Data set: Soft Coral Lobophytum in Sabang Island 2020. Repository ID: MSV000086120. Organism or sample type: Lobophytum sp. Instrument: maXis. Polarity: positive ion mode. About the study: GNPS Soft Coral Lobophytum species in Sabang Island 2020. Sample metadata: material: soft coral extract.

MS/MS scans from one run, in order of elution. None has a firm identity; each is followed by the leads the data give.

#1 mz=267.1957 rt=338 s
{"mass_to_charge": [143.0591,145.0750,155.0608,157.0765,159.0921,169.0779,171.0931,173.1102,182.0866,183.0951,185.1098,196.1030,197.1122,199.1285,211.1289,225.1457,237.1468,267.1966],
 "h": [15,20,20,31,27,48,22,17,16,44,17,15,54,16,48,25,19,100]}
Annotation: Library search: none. No confident formula.

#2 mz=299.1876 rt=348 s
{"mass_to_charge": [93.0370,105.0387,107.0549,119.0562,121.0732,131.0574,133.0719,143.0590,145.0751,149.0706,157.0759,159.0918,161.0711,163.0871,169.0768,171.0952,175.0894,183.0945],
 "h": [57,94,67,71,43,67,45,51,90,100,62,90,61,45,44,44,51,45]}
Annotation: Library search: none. No confident formula. Fragments with one fitting formula: 157.0759 C10H9N2+, 149.0706 C8H9N2O+.

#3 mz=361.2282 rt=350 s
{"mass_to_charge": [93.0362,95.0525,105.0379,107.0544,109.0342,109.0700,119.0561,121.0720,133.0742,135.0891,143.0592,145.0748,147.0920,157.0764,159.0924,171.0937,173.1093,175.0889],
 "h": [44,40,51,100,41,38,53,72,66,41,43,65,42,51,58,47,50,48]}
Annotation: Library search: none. No confident formula. Fragments with one fitting formula: 157.0764 C10H9N2+.

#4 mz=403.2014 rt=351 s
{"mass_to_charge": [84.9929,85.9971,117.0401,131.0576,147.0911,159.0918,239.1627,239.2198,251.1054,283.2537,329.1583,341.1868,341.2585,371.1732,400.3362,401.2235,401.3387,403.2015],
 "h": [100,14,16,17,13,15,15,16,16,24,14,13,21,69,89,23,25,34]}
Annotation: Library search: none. No confident formula.

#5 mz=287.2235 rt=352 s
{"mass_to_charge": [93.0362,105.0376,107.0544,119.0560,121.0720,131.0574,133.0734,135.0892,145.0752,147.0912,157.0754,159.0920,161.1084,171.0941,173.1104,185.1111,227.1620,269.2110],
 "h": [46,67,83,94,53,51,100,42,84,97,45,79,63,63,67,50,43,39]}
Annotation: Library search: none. No confident formula.

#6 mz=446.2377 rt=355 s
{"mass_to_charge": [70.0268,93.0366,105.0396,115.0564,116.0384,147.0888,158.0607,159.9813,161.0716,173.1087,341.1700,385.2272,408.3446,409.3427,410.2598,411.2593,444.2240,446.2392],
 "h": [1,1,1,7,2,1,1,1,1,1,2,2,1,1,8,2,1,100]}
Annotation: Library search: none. No confident formula. Mass differences fit HCl to 410.2598.

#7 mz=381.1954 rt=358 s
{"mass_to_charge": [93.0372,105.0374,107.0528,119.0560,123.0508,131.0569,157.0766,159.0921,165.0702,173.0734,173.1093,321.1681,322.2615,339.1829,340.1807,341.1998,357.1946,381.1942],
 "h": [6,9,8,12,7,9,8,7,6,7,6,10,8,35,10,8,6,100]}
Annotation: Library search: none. No confident formula. Fragments with one fitting formula: 165.0702 C13H9+.

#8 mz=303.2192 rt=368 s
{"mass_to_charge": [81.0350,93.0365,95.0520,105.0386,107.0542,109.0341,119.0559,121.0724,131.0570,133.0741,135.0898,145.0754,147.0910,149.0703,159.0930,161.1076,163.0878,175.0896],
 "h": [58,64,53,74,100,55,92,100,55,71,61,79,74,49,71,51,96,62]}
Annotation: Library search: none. No confident formula. Fragments with one fitting formula: 161.1076 C10H13N2+.

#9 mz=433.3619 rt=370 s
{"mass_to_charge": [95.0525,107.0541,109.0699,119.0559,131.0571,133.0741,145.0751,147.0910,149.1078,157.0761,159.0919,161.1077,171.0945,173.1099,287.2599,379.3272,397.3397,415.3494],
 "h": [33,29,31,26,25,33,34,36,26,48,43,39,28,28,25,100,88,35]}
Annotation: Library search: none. No confident formula. Mass differences fit 2 H2O to 397.3397. Fragments with one fitting formula: 161.1077 C10H13N2+, 157.0761 C10H9N2+, 149.1078 C9H13N2+.

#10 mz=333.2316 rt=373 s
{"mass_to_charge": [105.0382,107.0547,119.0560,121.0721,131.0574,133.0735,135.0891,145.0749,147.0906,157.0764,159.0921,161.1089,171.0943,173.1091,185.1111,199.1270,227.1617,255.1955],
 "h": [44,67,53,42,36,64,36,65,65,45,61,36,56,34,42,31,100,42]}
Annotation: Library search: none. No confident formula. Fragments with one fitting formula: 157.0764 C10H9N2+.

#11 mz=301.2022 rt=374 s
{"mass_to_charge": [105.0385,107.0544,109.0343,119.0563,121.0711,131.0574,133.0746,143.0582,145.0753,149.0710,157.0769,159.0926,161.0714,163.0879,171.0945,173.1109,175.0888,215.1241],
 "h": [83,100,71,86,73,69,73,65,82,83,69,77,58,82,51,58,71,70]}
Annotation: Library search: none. No confident formula.

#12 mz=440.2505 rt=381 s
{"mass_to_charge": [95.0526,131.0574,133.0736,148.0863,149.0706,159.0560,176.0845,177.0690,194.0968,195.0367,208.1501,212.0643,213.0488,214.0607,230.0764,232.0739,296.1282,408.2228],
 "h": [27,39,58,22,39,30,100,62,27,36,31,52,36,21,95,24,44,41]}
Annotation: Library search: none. No confident formula. Mass differences fit CH4O to 408.2228. Fragments with one fitting formula: 149.0706 C8H9N2O+.

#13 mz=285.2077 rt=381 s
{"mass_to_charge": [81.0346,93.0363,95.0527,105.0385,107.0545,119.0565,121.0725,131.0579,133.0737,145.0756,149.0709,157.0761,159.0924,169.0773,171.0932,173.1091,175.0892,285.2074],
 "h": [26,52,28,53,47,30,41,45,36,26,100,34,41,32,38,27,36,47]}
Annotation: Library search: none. No confident formula. Fragments with one fitting formula: 157.0761 C10H9N2+, 145.0756 C9H9N2+.

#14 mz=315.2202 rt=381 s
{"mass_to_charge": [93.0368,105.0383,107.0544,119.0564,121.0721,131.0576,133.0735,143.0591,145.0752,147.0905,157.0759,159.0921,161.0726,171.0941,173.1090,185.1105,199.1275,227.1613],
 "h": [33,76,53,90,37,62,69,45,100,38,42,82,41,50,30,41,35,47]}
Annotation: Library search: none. No confident formula.

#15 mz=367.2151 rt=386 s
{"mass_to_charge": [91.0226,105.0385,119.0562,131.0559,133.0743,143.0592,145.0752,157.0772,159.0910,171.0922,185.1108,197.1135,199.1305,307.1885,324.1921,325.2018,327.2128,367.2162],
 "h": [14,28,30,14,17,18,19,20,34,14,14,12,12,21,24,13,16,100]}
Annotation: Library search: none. No confident formula. Fragments with one fitting formula: 171.0922 C11H11N2+.

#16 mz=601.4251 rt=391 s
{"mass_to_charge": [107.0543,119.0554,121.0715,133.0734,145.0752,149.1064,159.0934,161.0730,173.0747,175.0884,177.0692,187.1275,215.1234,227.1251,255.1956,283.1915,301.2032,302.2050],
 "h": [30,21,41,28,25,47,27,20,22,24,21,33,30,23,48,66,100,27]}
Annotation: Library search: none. No confident formula.

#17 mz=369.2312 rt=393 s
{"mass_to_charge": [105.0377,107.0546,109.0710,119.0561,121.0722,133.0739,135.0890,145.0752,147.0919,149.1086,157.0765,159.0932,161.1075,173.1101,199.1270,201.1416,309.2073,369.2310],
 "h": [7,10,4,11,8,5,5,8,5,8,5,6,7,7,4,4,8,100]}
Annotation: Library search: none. No confident formula. Fragments with one fitting formula: 161.1075 C10H13N2+, 157.0765 C10H9N2+.

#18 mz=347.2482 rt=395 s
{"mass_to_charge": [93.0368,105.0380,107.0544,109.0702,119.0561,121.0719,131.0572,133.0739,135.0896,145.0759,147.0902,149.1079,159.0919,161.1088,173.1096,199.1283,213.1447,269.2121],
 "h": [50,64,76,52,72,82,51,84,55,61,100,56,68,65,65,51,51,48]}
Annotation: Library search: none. No confident formula. Fragments with one fitting formula: 145.0759 C9H9N2+.

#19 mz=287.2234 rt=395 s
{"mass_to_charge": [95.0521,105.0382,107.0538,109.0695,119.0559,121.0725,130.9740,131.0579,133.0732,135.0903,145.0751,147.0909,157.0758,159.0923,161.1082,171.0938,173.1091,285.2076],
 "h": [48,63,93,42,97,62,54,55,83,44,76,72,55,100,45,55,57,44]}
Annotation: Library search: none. No confident formula. Fragments with one fitting formula: 157.0758 C10H9N2+.

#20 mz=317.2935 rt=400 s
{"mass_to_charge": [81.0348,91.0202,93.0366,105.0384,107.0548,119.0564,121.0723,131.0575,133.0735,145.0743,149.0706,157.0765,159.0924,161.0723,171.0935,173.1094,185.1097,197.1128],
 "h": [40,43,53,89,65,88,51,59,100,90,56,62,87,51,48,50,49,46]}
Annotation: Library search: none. No confident formula.

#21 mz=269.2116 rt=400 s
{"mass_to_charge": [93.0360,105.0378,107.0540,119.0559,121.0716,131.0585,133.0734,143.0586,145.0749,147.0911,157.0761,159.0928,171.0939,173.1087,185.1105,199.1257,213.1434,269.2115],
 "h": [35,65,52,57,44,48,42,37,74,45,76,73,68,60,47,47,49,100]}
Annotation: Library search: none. No confident formula.

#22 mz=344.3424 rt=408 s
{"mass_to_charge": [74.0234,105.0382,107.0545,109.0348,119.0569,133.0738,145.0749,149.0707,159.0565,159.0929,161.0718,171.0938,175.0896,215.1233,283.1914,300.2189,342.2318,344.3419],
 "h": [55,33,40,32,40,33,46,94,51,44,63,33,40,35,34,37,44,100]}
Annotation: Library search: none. No confident formula. Fragments with one fitting formula: 74.0234 C2H4NO2+.

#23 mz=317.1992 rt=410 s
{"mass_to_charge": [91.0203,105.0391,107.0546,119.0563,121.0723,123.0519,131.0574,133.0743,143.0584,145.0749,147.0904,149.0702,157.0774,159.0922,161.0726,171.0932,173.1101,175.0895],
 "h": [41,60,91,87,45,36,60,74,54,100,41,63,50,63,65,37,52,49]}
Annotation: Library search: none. No confident formula.

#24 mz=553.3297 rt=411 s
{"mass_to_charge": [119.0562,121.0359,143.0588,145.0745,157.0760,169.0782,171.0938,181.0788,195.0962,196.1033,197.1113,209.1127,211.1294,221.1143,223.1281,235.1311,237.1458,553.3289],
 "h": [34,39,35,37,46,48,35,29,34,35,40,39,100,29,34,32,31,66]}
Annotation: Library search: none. No confident formula. Fragments with one fitting formula: 157.0760 C10H9N2+.

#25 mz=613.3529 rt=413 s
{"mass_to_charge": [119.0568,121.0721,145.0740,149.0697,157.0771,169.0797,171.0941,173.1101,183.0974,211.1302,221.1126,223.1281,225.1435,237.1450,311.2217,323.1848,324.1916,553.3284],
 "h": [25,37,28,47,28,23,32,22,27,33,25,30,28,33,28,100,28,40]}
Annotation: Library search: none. No confident formula.
